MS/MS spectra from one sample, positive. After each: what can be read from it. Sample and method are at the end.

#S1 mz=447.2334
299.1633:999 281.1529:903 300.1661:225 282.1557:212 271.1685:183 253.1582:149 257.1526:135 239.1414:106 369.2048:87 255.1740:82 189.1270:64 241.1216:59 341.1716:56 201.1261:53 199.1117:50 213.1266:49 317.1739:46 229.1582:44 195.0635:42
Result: Ranked ion formulas (unconfirmed): C20H35N2O9+ 0.34. Eluted at 2.9 min.

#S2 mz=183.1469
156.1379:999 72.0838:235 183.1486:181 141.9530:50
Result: Likely formula C10H18N2O ([M+H]+, ion C10H19N2O+). A better scan would help confirm this. Confidence 0.92. Eluted at 2.5 min.
Chance of each structure: N-(1-cyano-2-methylpropyl)-3-methylbutanamide, CC(C)CC(=O)NC(C#N)C(C)C as [M+H]+: 7% | Valrocemide, CCCC(CCC)C(=O)NCC(N)=O as [M+H-H2O]+: 4% | N-(1-cyano-2-methylpropyl)-2,2-dimethylpropanamide, CC(C)C(C#N)NC(=O)C(C)(C)C as [M+H]+: 3% | none of these: 86%
Peak assignments: 156.1379: C9H18NO+ loss of HCN | 183.1486: precursor

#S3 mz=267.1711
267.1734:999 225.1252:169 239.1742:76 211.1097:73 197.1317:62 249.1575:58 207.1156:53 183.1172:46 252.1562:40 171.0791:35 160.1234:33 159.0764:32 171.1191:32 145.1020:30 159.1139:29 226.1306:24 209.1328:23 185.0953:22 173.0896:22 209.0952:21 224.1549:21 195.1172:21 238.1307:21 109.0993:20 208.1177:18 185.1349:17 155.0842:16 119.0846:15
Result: Best ion formula, uncertain: C19H23O+. Possibly formed in the source. Confidence 0.81. Eluted at 2.5 min.
Peak assignments: 109.0993: C8H13+ loss of C11H10O | 119.0846: C9H11+ loss of C10H12O | 145.1020: C11H13+ loss of C8H10O | 155.0842: C12H11+ loss of C7H12O | 171.0791: C12H11O+ loss of C7H12 | 183.1172: C14H15+ loss of C5H8O | 185.0953: C13H13O+ loss of C6H10 | 195.1172: C15H15+ loss of C4H8O | 197.1317: C15H17+ loss of C4H6O | 207.1156: C16H15+ loss of C3H8O | 209.0952: C15H13O+ loss of C4H10 | 209.1328: C16H17+ loss of C3H6O | 211.1097: C15H15O+ loss of C4H8 | 225.1252: C16H17O+ loss of C3H6 | 267.1734: precursor

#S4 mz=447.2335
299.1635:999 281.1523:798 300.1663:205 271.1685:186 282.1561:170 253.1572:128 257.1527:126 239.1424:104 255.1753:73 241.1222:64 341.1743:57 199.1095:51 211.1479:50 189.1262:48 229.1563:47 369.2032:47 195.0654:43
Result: Ranked ion formulas (unconfirmed): C20H35N2O9+ 0.14. Eluted at 2.8 min.

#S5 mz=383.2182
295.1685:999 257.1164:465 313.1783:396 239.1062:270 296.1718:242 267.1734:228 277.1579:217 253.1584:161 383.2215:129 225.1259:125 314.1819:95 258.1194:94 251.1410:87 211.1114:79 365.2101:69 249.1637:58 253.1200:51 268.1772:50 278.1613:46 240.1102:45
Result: Best ion formula, uncertain: C24H31O4+. Confidence 0.89. Eluted at 2.4 min.
Peak assignments: 211.1114: C15H15O+ loss of C9H16O3 | 225.1259: C16H17O+ loss of C8H14O3 | 239.1062: C16H15O2+ loss of C8H16O2 | 249.1637: C19H21+ loss of C5H10O4 | 251.1410: C18H19O+ loss of C6H12O3 | 253.1200: C17H17O2+ loss of C7H14O2 | 253.1584: C18H21O+ loss of C6H10O3 | 257.1164: C16H17O3+ loss of C8H14O | 267.1734: C19H23O+ loss of C5H8O3 | 277.1579: C20H21O+ loss of C4H10O3 | 295.1685: C20H23O2+ loss of C4H8O2 | 313.1783: C20H25O3+ loss of C4H6O | 365.2101: C24H29O3+ loss of H2O | 383.2215: precursor

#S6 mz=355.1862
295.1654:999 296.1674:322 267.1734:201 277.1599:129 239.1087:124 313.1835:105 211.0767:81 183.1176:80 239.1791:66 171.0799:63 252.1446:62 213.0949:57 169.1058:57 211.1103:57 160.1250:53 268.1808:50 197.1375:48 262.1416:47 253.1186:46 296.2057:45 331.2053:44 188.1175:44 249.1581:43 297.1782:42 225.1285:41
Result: Ion formula C22H27O4+; adduct and structure open. A better scan would help confirm this. Confidence 0.97. Eluted at 2.7 min.
Peak assignments: 171.0799: C12H11O+ loss of C10H16O3 | 183.1176: C14H15+ loss of C8H12O4 | 211.0767: C14H11O2+ loss of C8H16O2 | 211.1103: C15H15O+ loss of C7H12O3 | 225.1285: C16H17O+ loss of C6H10O3 | 239.1087: C16H15O2+ loss of C6H12O2 | 239.1791: C18H23+ loss of C4H4O4 | 267.1734: C19H23O+ loss of C3H4O3 | 277.1599: C20H21O+ loss of C2H6O3 | 295.1654: C20H23O2+ loss of C2H4O2

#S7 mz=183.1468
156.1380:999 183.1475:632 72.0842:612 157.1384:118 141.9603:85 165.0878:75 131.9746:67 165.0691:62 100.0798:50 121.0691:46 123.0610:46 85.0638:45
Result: Likely formula C10H18N2O ([M+H]+, ion C10H19N2O+). A better scan would help confirm this. Confidence 0.75. Eluted at 2.8 min.
Peak assignments: 85.0638: C5H9O+ loss of C5H10N2 | 156.1380: C9H18NO+ loss of HCN | 183.1475: precursor

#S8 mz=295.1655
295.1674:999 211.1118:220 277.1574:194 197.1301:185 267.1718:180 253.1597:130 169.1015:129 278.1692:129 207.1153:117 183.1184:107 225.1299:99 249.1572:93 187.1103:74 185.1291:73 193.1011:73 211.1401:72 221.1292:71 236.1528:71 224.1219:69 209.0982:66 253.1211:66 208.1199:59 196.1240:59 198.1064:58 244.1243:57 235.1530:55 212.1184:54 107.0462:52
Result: Ion formula C20H23O2+; adduct and structure open. A better scan would help confirm this. Confidence 0.93. Eluted at 2.6 min.
Peak assignments: 169.1015: C13H13+ loss of C7H10O2 | 183.1184: C14H15+ loss of C6H8O2 | 187.1103: C13H15O+ loss of C7H8O | 193.1011: C15H13+ loss of C5H10O2 | 197.1301: C15H17+ loss of C5H6O2 | 207.1153: C16H15+ loss of C4H8O2 | 211.1118: C15H15O+ loss of C5H8O | 253.1211: C17H17O2+ loss of C3H6 | 253.1597: C18H21O+ loss of C2H2O | 267.1718: C19H23O+ loss of CO | 277.1574: C20H21O+ loss of H2O | 295.1674: precursor

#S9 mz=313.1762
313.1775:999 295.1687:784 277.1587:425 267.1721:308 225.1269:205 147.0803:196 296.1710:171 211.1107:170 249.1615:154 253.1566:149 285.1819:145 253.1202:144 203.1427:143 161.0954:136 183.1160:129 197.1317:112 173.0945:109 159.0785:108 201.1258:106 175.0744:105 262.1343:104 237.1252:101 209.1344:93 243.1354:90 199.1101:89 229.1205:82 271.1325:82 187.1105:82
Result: Best ion formula, uncertain: C20H25O3+. This ion alone may not settle the call. Confidence 0.64. Eluted at 2.4 min.
Peak assignments: 147.0803: C10H11O+ loss of C10H14O2 | 159.0785: C11H11O+ loss of C9H14O2 | 161.0954: C11H13O+ loss of C9H12O2 | 173.0945: C12H13O+ loss of C8H12O2 | 175.0744: C11H11O2+ loss of C9H14O | 183.1160: C14H15+ loss of C6H10O3 | 187.1105: C13H15O+ loss of C7H10O2 | 197.1317: C15H17+ loss of C5H8O3 | 199.1101: C14H15O+ loss of C6H10O2 | 201.1258: C14H17O+ loss of C6H8O2 | 203.1427: C14H19O+ loss of C6H6O2 | 209.1344: C16H17+ loss of C4H8O3 | 211.1107: C15H15O+ loss of C5H10O2 | 225.1269: C16H17O+ loss of C4H8O2 | 229.1205: C15H17O2+ loss of C5H8O | 237.1252: C17H17O+ loss of C3H8O2 | 243.1354: C16H19O2+ loss of C4H6O | 249.1615: C19H21+ loss of CH2O2 + H2O | 253.1202: C17H17O2+ loss of C3H8O | 253.1566: C18H21O+ loss of C2H4O2 | 267.1721: C19H23O+ loss of CH2O2 | 271.1325: C17H19O3+ loss of C3H6 | 277.1587: C20H21O+ loss of 2 H2O | 285.1819: C19H25O2+ loss of CO | 295.1687: C20H23O2+ loss of H2O | 313.1775: precursor

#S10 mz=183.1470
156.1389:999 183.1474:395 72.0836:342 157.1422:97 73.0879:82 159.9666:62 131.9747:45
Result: Likely formula C10H18N2O ([M+H]+, ion C10H19N2O+). A better scan would help confirm this. Confidence 0.86. Eluted at 2.8 min.
Chance of each structure: N-(1-cyano-2-methylpropyl)-3-methylbutanamide, CC(C)CC(=O)NC(C#N)C(C)C as [M+H]+: 7% | Valrocemide, CCCC(CCC)C(=O)NCC(N)=O as [M+H-H2O]+: 3% | N-(1-cyano-2-methylpropyl)-2,2-dimethylpropanamide, CC(C)C(C#N)NC(=O)C(C)(C)C as [M+H]+: 3% | none of these: 87%
Peak assignments: 156.1389: C9H18NO+ loss of HCN | 183.1474: precursor

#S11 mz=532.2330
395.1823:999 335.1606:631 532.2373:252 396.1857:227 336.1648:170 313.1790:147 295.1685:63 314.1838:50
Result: Ranked ion formulas (unconfirmed): C24H39NO10P+ 0.12. Eluted at 2.7 min.

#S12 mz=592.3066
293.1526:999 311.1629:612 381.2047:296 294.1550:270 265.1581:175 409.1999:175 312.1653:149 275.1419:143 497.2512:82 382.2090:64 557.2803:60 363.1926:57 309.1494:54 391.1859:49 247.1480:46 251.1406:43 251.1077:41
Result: Best ion formula, uncertain: C31H46NO10+. Confidence 0.59. Eluted at 2.1 min.
Peak assignments: 247.1480: C19H19+ | 251.1077: C17H15O2+ | 251.1406: C18H19O+ | 265.1581: C19H21O+ | 275.1419: C20H19O+ | 293.1526: C20H21O2+ | 309.1494: C20H21O3+ | 311.1629: C20H23O3+ | 381.2047: C24H29O4+ | 497.2512: C29H37O7+ loss of C2H9NO3

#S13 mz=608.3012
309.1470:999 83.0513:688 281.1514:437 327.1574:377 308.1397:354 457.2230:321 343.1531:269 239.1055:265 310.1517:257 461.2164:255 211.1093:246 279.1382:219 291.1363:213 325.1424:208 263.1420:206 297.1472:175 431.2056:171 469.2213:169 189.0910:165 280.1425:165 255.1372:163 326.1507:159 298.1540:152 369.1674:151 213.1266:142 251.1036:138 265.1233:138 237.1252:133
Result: Best ion formula, uncertain: C31H46NO11+. This ion alone may not settle the call. Confidence 0.54. Eluted at 2.6 min.
Peak assignments: 189.0910: C12H13O2+ | 211.1093: C15H15O+ | 213.1266: C15H17O+ | 237.1252: C17H17O+ | 239.1055: C16H15O2+ | 251.1036: C17H15O2+ | 255.1372: C17H19O2+ | 263.1420: C19H19O+ | 265.1233: C18H17O2+ | 279.1382: C19H19O2+ | 281.1514: C19H21O2+ | 291.1363: C20H19O2+ | 297.1472: C19H21O3+ | 309.1470: C20H21O3+ | 325.1424: C20H21O4+ | 327.1574: C20H23O4+ | 343.1531: C20H23O5+ | 369.1674: C22H25O5+ | 431.2056: C24H31O7+ loss of C7H15NO4 | 457.2230: C26H33O7+ loss of C5H13NO4 | 461.2164: C25H33O8+ loss of C6H13NO3

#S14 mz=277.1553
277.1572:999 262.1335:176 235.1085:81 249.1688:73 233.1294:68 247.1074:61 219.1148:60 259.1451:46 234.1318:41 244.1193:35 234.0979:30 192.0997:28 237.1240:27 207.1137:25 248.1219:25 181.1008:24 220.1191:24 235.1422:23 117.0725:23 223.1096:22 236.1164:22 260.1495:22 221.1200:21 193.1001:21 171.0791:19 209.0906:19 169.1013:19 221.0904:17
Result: Mass differences fit H2O to 259.1451, C2H2O to 235.1422, C3H6 to 235.1085, C5H8 to 209.0906. Eluted at 2.5 min.

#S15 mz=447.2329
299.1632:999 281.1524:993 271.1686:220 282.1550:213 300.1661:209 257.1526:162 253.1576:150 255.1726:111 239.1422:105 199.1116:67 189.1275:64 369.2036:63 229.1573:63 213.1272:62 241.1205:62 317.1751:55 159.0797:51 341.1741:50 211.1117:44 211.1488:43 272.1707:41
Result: Ranked ion formulas (unconfirmed): C20H35N2O9+ 0.10. Eluted at 2.9 min.

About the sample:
Source given for the study: eudicotyledons
Acquired on: Maxis II q-TOF
Preparation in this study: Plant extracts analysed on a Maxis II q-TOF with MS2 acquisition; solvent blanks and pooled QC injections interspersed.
Data set: Various plant parts
